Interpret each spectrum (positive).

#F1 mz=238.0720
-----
- 235.1254 <5>
- 214.9664 <7>
- 195.0291 <7> C9H7O5+ (loss of C2H5N)
- 193.0677 <10>
- 192.0672 <100> C10H10NO3+ (loss of CH2O2)
- 191.9930 <7>
- 191.0404 <8>
- 179.0189 <7>
- 178.0702 <5>
- 177.1348 <7>
- 177.0450 <6>
- 166.0527 <5>
- 165.0477 <8>
- 164.0363 <16>
- 163.0449 <6>
- 160.0663 <6>
- 153.0692 <6>
- 151.0416 <11>
- 150.0340 <9>
- 149.0173 <7>
- 148.0445 <6>
- 138.1287 <7>
- 131.0950 <9>
- 130.0763 <8>
- 127.9618 <9>
- 123.0487 <12>
- 121.0300 <6> C7H5O2+ (loss of C4H7NO3)
- 111.0761 <7>
-----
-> Tentative composition C11H12NO5+. The call may need more than this one scan. Estimated probability 0.75. Retention time: 1.9 min.
Candidates for C11H11NO5 [M+H]+, with the chance of each: CC(C(=O)O)N1Cc2c(O)cc(O)cc2C1=O (in silico), p=0.13; none of these, p=0.87

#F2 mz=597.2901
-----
- 321.1306 <12> C24H17O+
- 300.1521 <4>
- 299.1473 <24>
- 297.1649 <4>
- 282.1406 <3>
- 281.1379 <28> C15H21O5+
- 268.1633 <3>
- 264.1273 <6>
- 263.1290 <26> C15H19O4+
- 251.0671 <11>
- 246.1235 <5>
- 245.1180 <27> C15H17O3+
- 235.1323 <17>
- 231.0147 <5> C8H7O8+
- 222.0858 <12>
- 221.0814 <100> C12H13O4+
- 217.1222 <16> C14H17O2+
- 204.0771 <3>
- 203.1090 <6> C13H15O2+
- 203.0703 <12> C12H11O3+
- 201.1275 <5> C14H17O+
- 200.1169 <3>
- 199.1132 <6> C14H15O+
- 175.0780 <4>
- 171.1203 <4>
- 159.0820 <3>
- 157.1045 <3>
-----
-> Tentative composition C30H45O12+. Estimated probability 0.89. Retention time: 3.2 min.
Candidates for C15H22O6 [2M+H]+, with the chance of each: Hydroheptilidic-acid, CC(C)C1CCC2(O)COC(=O)C2C1C=C(CO)C(=O)O, p=0.30; CC(C)C1CCC(O)(CO)C2C(=O)OCC(C(=O)O)=CC12, p=0.07; C=C(C(=O)O)C(O)C1C(C(C)C)CCC2(O)COC(=O)C12, p=0.03; none of these, p=0.60

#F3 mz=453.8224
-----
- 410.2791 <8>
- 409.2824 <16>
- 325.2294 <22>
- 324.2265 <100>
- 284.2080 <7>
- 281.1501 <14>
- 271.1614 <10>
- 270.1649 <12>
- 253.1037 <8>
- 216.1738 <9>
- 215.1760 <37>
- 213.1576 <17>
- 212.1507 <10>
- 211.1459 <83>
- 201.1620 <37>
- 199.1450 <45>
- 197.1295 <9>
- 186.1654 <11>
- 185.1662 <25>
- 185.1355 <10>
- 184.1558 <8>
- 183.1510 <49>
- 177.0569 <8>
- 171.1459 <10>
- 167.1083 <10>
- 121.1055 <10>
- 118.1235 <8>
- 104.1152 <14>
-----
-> By mass alone: 118.1235 C6H16NO+. Retention time: 4.4 min.

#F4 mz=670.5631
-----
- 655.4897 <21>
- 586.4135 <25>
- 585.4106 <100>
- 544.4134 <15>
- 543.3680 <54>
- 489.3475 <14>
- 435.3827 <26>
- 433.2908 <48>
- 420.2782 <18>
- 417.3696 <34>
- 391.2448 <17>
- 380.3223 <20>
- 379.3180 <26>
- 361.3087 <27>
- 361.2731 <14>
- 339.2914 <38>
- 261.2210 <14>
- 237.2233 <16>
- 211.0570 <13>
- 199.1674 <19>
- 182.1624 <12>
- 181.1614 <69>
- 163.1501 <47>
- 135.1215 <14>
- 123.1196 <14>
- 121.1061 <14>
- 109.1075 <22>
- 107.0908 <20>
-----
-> By mass alone: 163.1501 C12H19+. Retention time: 9.2 min.

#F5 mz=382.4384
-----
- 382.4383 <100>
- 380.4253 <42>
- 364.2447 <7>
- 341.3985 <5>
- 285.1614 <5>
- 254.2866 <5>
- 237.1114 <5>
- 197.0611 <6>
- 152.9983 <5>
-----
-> Ranked ion formulas (unconfirmed): C26H56N+ 0.46. Retention time: 11.3 min.

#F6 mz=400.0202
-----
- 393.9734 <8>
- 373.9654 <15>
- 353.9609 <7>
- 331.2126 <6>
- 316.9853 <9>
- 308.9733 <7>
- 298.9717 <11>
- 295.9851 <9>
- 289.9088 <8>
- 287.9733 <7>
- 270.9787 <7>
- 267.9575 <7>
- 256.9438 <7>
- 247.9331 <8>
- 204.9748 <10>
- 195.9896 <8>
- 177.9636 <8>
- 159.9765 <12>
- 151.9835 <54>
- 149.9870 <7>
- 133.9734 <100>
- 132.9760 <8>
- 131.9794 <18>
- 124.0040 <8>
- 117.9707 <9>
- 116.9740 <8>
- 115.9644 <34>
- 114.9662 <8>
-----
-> Likely inorganic or metal-containing ion. Estimated probability 0.80. Retention time: 13.0 min.

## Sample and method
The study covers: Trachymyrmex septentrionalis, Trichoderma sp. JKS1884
Acquired on: maXis
Time: day 4
Treatment: Trichoderma sp. JKS1884
Material: fungus garden
Extract: dichloromethane:methanol 2:1
Dataset: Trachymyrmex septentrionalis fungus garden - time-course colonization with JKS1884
